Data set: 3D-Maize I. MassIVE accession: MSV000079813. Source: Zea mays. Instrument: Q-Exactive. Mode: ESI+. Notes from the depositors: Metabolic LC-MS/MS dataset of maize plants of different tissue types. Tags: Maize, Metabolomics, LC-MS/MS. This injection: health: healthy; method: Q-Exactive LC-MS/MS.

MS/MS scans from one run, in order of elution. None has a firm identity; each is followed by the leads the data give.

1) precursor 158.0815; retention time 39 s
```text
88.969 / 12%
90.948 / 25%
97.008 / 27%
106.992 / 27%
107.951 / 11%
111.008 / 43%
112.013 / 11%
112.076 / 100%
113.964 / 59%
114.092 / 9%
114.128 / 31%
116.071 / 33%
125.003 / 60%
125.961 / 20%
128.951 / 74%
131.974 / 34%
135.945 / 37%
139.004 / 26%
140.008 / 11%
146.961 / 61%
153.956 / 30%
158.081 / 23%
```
Losses from the precursor: C2H2O to 116.071, CH2O2 to 112.076. Ion C7H12NO3+, likely [M+H]+ of C7H11NO3; structure open. Much of the strong signal is not assigned to this ion.

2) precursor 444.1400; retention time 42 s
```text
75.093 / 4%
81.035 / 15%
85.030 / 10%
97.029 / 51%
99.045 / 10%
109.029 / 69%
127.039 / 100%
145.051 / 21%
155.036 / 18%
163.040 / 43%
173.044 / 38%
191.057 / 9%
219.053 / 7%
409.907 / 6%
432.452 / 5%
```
Small ions: 145.051 C7H5N4+, 127.039 C6H7O3+, 109.029 C6H5O2+, 97.029 C5H5O2+. No formula scored well. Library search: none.

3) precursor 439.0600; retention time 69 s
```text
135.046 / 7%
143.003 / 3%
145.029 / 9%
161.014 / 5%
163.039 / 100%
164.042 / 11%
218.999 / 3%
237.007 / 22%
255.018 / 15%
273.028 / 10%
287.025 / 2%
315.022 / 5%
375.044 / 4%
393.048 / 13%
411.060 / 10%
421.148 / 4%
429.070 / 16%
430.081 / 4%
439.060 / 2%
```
Formula candidates: C13H21N4O7P2S+, score 0.11. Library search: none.

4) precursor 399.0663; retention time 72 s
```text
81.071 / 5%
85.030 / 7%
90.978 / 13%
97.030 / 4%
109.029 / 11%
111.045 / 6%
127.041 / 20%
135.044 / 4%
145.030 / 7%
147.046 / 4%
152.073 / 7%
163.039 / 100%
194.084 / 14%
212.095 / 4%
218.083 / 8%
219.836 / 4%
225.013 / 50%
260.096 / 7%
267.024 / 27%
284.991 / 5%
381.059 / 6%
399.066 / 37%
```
Losses from the precursor: C5H8O4 to 267.024. Small ions: 109.029 C6H5O2+. No formula scored well. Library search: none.

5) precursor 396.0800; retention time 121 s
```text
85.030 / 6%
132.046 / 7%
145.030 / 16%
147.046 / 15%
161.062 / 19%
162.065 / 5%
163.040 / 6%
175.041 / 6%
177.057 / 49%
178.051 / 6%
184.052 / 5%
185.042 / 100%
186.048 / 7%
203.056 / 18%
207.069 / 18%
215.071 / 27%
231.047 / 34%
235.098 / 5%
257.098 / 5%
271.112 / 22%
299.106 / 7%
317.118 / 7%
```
No formula scored well. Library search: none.

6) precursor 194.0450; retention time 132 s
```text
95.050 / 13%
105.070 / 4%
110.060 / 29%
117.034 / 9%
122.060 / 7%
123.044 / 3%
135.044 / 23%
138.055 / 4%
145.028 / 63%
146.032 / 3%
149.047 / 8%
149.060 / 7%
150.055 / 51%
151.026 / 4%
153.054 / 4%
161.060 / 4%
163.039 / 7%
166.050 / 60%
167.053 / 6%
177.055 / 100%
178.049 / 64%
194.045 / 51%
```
Losses from the precursor: CO to 166.050, CO2 to 150.055. Fragment formulas: 166.050 C8H8NO3+, 150.055 C8H8NO2+. Composition C9H8NO4+; not identified further.

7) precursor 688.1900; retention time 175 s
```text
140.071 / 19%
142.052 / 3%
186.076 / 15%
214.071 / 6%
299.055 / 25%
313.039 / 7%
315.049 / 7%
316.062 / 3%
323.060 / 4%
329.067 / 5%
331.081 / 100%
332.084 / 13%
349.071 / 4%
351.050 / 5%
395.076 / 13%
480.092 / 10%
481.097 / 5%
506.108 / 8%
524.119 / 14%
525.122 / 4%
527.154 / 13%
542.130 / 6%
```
Small ions: 140.071 C7H10NO2+. Formula candidates: C32H34NO16+, score 0.23. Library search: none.

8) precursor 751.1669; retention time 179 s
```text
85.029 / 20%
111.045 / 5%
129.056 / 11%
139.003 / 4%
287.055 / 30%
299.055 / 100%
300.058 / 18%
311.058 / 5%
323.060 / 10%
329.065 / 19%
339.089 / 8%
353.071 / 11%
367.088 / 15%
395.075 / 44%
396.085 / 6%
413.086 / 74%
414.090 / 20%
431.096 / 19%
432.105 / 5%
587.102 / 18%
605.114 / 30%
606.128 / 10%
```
Small ions: 85.029 C4H5O2+. Formula candidates: C28H35N2O22+, score 0.12. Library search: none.

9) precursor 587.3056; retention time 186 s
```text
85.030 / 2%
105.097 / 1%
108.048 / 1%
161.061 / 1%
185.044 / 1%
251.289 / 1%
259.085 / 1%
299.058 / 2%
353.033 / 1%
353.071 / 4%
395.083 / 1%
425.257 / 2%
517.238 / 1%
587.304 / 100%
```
Tentatively Mizagliflozin, Cc1cc(OCCCNCC(C)(C)C(N)=O)ccc1Cc1c(OC2OC(CO)C(O)C(O)C2O)n[nH]c1C(C)C or a related isomer (C28H44N4O8, [M+Na]+). Confidence 0.60.
Chance of each structure for C28H44N4O8 [M+Na]+: Mizagliflozin, Cc1cc(OCCCNCC(C)(C)C(N)=O)ccc1Cc1c(OC2OC(CO)C(O)C(O)C2O)n[nH]c1C(C)C: 47%; something else: 53%

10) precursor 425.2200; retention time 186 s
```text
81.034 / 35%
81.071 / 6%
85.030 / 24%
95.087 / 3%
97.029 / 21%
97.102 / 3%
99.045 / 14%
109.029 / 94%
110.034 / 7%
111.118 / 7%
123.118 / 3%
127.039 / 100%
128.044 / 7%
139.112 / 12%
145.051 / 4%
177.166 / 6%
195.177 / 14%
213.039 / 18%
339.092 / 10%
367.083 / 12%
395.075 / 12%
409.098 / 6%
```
Small ions: 127.039 C6H7O3+, 109.029 C6H5O2+, 99.045 C5H7O2+, 97.029 C5H5O2+, 81.034 C5H5O+. No formula scored well. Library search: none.

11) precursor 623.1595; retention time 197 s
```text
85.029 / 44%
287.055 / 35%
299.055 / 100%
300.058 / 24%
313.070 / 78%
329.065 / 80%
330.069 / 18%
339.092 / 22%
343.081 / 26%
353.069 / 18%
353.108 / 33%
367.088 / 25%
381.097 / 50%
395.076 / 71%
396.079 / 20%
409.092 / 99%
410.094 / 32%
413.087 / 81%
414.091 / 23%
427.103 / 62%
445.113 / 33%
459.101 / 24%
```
Losses from the precursor: C12H20O10 to 299.055. Ion C28H31O16+, likely [M+H]+ of C28H30O16; structure open. Confidence 0.84.

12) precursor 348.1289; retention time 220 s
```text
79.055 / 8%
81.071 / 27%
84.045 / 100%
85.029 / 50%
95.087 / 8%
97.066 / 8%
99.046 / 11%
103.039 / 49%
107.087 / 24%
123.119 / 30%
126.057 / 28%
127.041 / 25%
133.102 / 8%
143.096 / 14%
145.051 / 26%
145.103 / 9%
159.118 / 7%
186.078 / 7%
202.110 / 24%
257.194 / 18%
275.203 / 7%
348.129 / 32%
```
Composition C14H22NO9+; not identified further. Another ion of the same compound would help confirm this.

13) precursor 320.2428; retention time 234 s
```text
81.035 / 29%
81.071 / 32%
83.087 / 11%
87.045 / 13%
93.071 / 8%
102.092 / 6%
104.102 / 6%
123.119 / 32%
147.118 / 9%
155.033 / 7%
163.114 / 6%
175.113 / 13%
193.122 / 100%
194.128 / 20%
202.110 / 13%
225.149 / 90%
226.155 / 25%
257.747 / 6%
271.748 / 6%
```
Ion formula probably C16H34NO5+. This spectrum alone may not be enough to confirm it.

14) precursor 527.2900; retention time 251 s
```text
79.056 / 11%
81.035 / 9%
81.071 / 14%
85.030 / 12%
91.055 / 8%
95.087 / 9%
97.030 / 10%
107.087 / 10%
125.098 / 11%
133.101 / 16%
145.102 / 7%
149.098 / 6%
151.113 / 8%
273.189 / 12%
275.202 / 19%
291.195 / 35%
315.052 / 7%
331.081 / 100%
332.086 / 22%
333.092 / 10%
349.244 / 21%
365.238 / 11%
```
Losses from the precursor: C6H10O5 to 365.238. Small ions: 145.102 C11H13+, 133.101 C10H13+. No formula scored well. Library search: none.

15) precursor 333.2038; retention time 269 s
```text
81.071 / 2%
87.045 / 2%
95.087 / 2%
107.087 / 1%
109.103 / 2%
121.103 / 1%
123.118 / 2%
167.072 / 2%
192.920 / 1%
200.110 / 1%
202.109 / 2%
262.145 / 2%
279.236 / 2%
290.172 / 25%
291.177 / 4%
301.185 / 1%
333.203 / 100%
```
Composition C18H30NaO4+; not identified further. Another ion of the same compound would help confirm this.

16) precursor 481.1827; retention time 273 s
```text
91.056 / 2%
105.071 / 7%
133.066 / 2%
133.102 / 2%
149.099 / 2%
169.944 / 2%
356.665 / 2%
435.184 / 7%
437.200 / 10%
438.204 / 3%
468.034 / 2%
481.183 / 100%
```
Ion formula probably C25H30NaO8+. Another ion of the same compound would help confirm this.

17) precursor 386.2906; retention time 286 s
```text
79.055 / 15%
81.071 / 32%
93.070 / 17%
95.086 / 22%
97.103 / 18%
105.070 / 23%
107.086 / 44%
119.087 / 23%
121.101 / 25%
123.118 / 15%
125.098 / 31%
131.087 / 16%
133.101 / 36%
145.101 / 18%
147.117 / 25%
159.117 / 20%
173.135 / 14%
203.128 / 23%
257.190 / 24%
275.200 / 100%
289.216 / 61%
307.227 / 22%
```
Ion formula probably C21H40NO5+. Another ion of the same compound would help confirm this. Confidence 0.89.

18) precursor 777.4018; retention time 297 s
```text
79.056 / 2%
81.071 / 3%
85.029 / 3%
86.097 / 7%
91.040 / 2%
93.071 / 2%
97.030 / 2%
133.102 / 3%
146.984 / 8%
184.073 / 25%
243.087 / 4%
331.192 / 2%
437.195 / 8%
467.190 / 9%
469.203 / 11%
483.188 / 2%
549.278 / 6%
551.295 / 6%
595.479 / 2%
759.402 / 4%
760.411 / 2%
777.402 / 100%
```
Small ions: 133.102 C10H13+, 86.097 C5H12N+. No formula scored well. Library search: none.

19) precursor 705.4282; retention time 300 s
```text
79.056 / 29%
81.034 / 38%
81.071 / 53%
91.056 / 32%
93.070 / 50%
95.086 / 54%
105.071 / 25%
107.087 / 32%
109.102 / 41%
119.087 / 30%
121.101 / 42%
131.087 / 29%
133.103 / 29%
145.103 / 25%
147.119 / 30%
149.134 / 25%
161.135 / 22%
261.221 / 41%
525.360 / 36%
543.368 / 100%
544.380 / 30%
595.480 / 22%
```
Small ions: 121.101 C9H13+, 109.102 C8H13+, 95.086 C7H11+, 93.070 C7H9+, 81.034 C5H5O+. No formula scored well. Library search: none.

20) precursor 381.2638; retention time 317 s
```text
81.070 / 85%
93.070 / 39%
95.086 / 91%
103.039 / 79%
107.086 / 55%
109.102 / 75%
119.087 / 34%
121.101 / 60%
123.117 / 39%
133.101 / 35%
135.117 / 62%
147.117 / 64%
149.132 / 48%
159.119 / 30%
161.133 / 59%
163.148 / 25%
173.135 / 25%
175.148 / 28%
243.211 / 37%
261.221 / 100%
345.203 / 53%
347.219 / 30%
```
Ion formula probably C22H37O5+. Confidence 0.56.

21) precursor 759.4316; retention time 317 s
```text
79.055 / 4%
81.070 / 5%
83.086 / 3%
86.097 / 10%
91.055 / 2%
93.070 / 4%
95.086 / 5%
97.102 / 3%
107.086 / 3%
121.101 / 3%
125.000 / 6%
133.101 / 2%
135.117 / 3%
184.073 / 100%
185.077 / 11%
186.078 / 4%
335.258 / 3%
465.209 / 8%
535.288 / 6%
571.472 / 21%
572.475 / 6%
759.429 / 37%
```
Small ions: 95.086 C7H11+, 86.097 C5H12N+. No formula scored well. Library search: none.

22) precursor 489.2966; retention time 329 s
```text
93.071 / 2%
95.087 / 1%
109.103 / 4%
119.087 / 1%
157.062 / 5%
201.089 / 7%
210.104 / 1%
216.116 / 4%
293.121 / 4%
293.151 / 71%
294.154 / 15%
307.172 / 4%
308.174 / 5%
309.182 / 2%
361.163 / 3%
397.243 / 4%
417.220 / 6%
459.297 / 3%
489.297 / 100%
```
Ion formula probably C30H42NaO4+. Another ion of the same compound would help confirm this. Confidence 0.78.
